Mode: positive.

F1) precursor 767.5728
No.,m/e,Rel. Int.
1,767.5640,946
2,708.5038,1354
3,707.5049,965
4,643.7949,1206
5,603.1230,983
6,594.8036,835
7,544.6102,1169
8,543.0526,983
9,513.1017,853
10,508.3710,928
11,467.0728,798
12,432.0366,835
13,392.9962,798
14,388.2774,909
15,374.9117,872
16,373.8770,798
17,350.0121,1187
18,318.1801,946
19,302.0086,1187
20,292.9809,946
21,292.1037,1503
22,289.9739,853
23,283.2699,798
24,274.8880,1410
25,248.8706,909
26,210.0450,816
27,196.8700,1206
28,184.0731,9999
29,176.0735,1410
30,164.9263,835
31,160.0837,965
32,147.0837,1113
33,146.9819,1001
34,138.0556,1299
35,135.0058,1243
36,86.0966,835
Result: Neutral losses: C3H9N to 708.5038. Low-mass fragments fit 138.0556 C7H8NO2+, 86.0966 C5H12N+. Retention 442 s.

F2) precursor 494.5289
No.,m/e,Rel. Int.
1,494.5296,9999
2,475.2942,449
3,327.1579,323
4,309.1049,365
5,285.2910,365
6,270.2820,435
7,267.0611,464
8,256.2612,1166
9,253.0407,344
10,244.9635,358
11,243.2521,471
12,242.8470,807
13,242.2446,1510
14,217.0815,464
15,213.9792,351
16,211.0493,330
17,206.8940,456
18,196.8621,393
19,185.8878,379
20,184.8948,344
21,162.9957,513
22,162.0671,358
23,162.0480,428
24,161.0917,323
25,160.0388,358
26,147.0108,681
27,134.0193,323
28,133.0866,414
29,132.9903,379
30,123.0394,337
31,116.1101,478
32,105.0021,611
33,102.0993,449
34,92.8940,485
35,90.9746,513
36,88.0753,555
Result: Low-mass fragments fit 161.0917 C6H13N2O3+, 133.0866 C6H13O3+, 88.0753 C4H10NO+. Possible markers: 133.0866 (polyethylene glycol unit). Retention 637 s.

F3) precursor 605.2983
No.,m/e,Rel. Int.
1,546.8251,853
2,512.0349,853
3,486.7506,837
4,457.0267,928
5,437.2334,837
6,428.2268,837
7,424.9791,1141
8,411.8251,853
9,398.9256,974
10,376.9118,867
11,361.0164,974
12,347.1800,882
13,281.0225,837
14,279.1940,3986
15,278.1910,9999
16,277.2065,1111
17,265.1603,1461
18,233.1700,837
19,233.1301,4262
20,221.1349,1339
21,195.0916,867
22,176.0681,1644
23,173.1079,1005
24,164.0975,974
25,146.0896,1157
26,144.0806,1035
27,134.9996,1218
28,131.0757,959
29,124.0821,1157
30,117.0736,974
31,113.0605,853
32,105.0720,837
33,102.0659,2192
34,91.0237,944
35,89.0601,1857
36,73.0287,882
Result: Low-mass fragments fit 144.0806 C10H10N+, 113.0605 C6H9O2+, 89.0601 C4H9O2+, 73.0287 C3H5O2+. Possible markers: 89.0601 (polyethylene glycol unit). Retention 296 s.

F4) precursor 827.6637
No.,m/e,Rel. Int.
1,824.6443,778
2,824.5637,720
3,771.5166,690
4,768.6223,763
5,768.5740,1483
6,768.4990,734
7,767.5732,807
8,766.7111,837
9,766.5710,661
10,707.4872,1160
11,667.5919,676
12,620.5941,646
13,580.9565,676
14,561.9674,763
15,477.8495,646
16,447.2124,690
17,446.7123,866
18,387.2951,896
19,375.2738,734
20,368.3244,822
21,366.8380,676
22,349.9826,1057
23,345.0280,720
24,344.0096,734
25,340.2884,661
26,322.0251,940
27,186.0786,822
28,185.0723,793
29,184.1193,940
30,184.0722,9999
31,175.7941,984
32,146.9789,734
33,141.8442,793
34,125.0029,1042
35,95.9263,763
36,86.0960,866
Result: Best ion formula, uncertain: C47H92N2O7P+. Retention 521 s.
Assigned peaks: 86.0960 C5H12N+ | 620.5941 C40H78NO3+ | 768.6223 C45H87NO6P+

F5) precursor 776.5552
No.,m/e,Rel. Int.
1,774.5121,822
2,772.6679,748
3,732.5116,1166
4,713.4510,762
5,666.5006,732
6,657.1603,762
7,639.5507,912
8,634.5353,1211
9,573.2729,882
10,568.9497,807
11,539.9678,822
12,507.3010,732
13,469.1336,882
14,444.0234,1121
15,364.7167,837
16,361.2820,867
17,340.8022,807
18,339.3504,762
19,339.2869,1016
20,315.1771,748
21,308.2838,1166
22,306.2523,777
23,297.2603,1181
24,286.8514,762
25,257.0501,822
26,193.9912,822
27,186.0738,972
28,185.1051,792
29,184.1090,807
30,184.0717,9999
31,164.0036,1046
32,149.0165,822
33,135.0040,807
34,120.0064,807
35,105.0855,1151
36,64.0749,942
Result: Best ion formula, uncertain: C45H79NO7P+. Estimated probability 0.57. Retention 465 s.
Assigned peaks: 184.1090 C6H19NO3P+ | 339.2869 C21H39O3+ | 634.5353 C39H73NO3P+ | 666.5006 C42H69NO3P+ | 732.5116 C43H73O7P+•

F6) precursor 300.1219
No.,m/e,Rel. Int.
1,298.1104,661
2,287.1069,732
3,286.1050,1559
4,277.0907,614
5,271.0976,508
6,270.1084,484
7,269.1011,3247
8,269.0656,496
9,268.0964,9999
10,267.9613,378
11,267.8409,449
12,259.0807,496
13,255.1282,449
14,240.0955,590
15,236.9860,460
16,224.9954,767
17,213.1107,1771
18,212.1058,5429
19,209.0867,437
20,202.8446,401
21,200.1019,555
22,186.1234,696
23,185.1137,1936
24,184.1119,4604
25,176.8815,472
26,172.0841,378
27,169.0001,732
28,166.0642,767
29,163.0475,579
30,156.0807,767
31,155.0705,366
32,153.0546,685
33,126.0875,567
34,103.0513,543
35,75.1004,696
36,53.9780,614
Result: Formula candidates: C17H18NO4+ (score 0.70, explains 48%). Top candidate: [M+H]+ of C17H17NO4. Under C17H18NO4+: peaks explained: 271.0976 C16H15O4+, 268.0964 C16H14NO3+, 212.1058 C14H14NO+, 184.1119 C13H14N+, 166.0642 C12H8N+, 156.0807 C11H10N+, 153.0546 C8H9O3+. Neutral losses: CH4O to 268.0964. Retention 327 s.

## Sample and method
Mass spectrometer: maXis
Run type: pooled QC
Method: C18 reversed-phase, positive ESI, maXis qTOF
Project: Cross Sectional CF Sputum Samples
Accession: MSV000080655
